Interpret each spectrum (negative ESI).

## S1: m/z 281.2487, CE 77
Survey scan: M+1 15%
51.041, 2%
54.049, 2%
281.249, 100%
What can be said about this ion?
Ion formula C18H33O2-; adduct and structure open. A better scan would help confirm this. RT = 387 s

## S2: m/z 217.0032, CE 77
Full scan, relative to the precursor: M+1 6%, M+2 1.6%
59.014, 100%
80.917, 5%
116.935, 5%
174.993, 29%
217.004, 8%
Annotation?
Neutral losses: C2H2O to 174.993. Candidate ion formulas, none certain: C4H11O6P2- (56% of fragment height). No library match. RT = 385 s

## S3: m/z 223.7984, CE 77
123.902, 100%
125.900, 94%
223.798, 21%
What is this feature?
Reads as inorganic or metal-containing ion. A better scan would help confirm this. (p = 0.78). RT = 390 s

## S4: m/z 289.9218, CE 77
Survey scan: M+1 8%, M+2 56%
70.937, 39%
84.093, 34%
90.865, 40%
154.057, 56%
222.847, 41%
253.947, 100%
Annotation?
Reads as inorganic or metal-containing ion. (p = 0.65). RT = 386 s

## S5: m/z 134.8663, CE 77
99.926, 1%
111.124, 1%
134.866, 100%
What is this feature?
Reads as inorganic or metal-containing ion. A better scan would help confirm this. (p = 0.78). RT = 388 s

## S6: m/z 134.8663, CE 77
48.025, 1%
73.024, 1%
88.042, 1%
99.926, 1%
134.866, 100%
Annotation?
Reads as inorganic or metal-containing ion. A better scan would help confirm this. (p = 0.77). RT = 384 s

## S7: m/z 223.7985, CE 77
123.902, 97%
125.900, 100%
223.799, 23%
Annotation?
Reads as inorganic or metal-containing ion. A better scan would help confirm this. (p = 0.78). RT = 386 s

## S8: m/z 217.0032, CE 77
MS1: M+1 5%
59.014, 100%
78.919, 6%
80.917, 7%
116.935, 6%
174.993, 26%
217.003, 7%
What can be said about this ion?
Neutral losses: C2H2O to 174.993. Candidate ion formulas, none certain: C4H11O6P2- (54% of fragment height); C5H5N4O4S- (54% of fragment height). Top candidate: [M-H]- of C4H12O6P2. If C4H11O6P2-: fragment formulas: 174.993 C2H9O5P2-, 59.014 C2H3O2-. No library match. RT = 389 s

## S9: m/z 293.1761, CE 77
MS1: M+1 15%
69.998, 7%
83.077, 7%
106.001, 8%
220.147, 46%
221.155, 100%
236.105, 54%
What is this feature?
Candidate ion formulas, none certain: C17H25O4- (75% of fragment height). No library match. RT = 388 s

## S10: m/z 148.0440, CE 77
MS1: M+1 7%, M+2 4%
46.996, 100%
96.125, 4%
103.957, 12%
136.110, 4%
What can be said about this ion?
Tentatively Methionine, CSCCC(N)C(=O)O (C5H11NO2S, [M-H]-). (p = 0.57). RT = 385 s.
Peak assignments: 46.996: CH3S-
Possible structures for C5H11NO2S [M-H]- (probability): Methionine, CSCCC(N)C(=O)O (0.57); something else (0.43)

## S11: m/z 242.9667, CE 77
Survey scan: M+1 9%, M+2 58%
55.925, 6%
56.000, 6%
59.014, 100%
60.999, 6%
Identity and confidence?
Tentative composition C9H8BrO3-. (p = 0.52). RT = 385 s.
Peak assignments: 59.014: C2H3O2-
Possible structures for C9H9BrO3 [M-H]- (probability): (3-bromo-4-hydroxyphenyl)methyl acetate, CC(=O)OCc1ccc(O)c(Br)c1 (0.16); something else (0.84)

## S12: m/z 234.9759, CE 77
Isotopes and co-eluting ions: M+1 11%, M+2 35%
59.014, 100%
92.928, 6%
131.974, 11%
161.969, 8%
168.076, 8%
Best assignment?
Reads as inorganic or metal-containing ion. A better scan would help confirm this. (p = 0.78). RT = 387 s

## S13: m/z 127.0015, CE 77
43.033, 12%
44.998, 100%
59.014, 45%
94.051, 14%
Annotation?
Reads as salt cluster ion (C3H4O4Na-). A better scan would help confirm this. (p = 0.95). RT = 388 s

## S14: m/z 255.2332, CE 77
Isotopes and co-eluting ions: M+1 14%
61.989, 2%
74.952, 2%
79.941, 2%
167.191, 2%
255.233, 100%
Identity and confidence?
Ion formula C16H31O2-; adduct and structure open. Possibly formed in the source. RT = 385 s

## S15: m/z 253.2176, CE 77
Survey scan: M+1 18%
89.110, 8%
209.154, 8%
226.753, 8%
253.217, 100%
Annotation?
Ion formula C16H29O2-; adduct and structure open. A better scan would help confirm this. RT = 384 s

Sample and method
Organism or sample type: Escherichia coli
MS platform: Thermo Orbitrap Exploris 240
Material: bacterial cell pellet
Time: 4 h
Strain: clinical isolate
Dose: 4x MIC
Study: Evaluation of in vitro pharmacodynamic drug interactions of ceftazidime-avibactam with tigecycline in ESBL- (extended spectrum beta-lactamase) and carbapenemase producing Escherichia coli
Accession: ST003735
